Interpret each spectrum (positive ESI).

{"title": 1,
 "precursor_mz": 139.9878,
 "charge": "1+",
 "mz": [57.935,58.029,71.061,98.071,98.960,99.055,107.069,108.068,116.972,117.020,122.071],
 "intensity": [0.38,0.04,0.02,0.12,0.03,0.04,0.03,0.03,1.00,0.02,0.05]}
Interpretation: Likely inorganic or metal-containing ion. (p = 0.80). Observed at 62 s.

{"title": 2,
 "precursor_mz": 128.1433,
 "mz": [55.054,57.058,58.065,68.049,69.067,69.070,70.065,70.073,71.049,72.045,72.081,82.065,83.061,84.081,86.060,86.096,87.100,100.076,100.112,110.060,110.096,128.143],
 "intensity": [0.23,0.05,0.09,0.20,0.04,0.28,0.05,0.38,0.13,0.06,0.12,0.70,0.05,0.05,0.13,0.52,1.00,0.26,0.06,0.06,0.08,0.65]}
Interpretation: Ion C8H18N+, likely [M+H]+ of C8H17N; structure open. Observed at 62 s.

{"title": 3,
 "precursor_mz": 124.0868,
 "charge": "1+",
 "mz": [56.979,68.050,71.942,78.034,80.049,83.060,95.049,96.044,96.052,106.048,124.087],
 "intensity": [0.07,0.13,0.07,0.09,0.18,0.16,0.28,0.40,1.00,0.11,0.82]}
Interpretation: Tentative composition C6H10N3+. Observed at 62 s.

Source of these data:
Source: Mus musculus
Acquired on: Q Exactive
Study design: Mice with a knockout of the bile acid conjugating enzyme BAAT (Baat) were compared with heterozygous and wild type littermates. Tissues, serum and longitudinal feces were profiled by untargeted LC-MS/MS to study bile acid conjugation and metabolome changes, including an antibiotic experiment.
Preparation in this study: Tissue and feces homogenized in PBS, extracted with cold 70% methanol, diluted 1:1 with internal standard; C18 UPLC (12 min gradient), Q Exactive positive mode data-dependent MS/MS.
Sample metadata: extract: 70% methanol; material: cecum
Project: BAAT knockout mouse metabolome
Keywords: Mouse, bile acid, BAAT
Accession: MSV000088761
